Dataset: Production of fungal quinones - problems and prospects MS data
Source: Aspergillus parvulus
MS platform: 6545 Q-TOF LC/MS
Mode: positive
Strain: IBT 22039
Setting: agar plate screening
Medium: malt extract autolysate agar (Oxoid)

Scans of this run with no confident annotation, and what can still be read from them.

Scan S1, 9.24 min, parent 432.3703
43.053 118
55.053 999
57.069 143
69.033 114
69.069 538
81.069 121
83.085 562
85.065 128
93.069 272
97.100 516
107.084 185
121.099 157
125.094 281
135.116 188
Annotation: Likely formula C24H46O5 ([M+NH4]+, ion C24H50NO5+).
Annotated peaks: 135.116: C10H15+ | 121.099: C9H13+ | 107.084: C8H11+ | 97.100: C7H13+ | 93.069: C7H9+ | 85.065: C5H9O+ | 83.085: C6H11+ | 81.069: C6H9+ | 69.069: C5H9+ | 69.033: C4H5O+ | 57.069: C4H9+ | 43.053: C3H7+

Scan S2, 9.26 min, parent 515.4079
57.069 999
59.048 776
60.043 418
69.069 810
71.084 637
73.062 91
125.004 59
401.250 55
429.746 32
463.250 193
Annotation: Low-mass fragments fit 71.084 C5H11+, 69.069 C5H9+, 59.048 C3H7O+, 57.069 C4H9+. No confident formula. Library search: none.

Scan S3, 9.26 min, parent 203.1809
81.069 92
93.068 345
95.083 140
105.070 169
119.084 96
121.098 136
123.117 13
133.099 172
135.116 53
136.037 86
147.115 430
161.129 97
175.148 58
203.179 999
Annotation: Ion formula C15H23+; adduct and structure open. This scan alone may not settle the call.

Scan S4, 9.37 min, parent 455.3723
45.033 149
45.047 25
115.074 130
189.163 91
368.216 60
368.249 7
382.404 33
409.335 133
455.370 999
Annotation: Tentative composition C25H52NaO5+. This ion alone may not settle the call.
Annotated peaks: 455.370: C25H52NaO5+ (precursor) | 189.163: C14H21+ | 115.074: C6H11O2+ | 45.033: C2H5O+

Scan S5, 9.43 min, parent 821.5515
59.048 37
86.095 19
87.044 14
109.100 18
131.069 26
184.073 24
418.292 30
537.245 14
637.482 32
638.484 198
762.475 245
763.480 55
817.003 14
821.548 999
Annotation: Low-mass fragments fit 109.100 C8H13+, 87.044 C4H7O2+, 86.095 C5H12N+, 59.048 C3H7O+. No confident formula. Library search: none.

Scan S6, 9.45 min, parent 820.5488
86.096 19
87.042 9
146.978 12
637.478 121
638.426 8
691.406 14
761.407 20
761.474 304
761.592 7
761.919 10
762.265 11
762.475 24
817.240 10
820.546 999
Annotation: Tentative composition C44H80NNaO9P+. This ion alone may not settle the call.

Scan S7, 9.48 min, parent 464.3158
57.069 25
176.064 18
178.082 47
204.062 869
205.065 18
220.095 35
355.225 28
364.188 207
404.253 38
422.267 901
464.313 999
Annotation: Tentative composition C28H43NNaO3+. This ion alone may not settle the call.
Annotated peaks: 464.313: C28H43NNaO3+ (precursor) | 422.267: C25H37NNaO3+ | 404.253: C25H35NNaO2+ | 364.188: C21H27NNaO3+ | 204.062: C9H11NNaO3+ | 178.082: C8H13NNaO2+

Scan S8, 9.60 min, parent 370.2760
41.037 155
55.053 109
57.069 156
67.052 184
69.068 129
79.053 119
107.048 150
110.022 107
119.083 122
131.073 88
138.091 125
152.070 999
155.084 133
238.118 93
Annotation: Tentative composition C24H36NO2+.
Annotated peaks: 155.084: C12H11+ | 152.070: C8H10NO2+ | 138.091: C8H12NO+ | 110.022: C5H4NO2+ | 107.048: C7H7O+ | 79.053: C6H7+ | 57.069: C4H9+ | 55.053: C4H7+

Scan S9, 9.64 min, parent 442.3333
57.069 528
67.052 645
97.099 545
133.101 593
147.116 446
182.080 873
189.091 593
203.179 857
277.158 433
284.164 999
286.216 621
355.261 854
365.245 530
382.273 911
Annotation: Tentative composition C28H44NO3+. This scan alone may not settle the call.
Annotated peaks: 382.273: C25H36NO2+ | 365.245: C25H33O2+ | 355.261: C24H35O2+ | 286.216: C19H28NO+ | 284.164: C18H22NO2+ | 203.179: C15H23+ | 182.080: C9H12NO3+ | 147.116: C11H15+ | 133.101: C10H13+ | 57.069: C4H9+

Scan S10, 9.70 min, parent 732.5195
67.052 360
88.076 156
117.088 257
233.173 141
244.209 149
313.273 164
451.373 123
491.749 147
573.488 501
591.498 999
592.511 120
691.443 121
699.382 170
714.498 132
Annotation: A weak lead: PE 34:2;O, C39H74NO9P, [M+H]+.
Annotated peaks: 714.498: C39H73NO8P+ | 591.498: C37H67O5+ | 451.373: C28H51O4+ | 313.273: C19H37O3+ | 233.173: C12H25O4+ | 88.076: C4H10NO+

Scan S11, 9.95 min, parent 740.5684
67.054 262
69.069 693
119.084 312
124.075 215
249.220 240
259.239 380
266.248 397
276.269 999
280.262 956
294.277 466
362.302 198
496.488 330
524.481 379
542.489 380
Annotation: Probably HexCer 36:3;O3, C42H77NO9, as [M+H]+. This scan alone may not settle the call.
Annotated peaks: 542.489: C36H64NO2+ | 362.302: C23H40NO2+ | 294.277: C19H36NO+ | 280.262: C18H34NO+ | 276.269: C19H34N+ | 259.239: C19H31+ | 249.220: C17H29O+ | 124.075: C7H10NO+ | 119.084: C9H11+ | 69.069: C5H9+ | 67.054: C5H7+

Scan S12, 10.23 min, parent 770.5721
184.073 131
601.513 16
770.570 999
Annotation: Likely formula C43H80NO8P ([M+H]+, ion C43H81NO8P+). This scan alone may not settle the call.
Annotated peaks: 770.570: C43H81NO8P+ (precursor) | 601.513: C39H69O4+ | 184.073: C5H15NO4P+
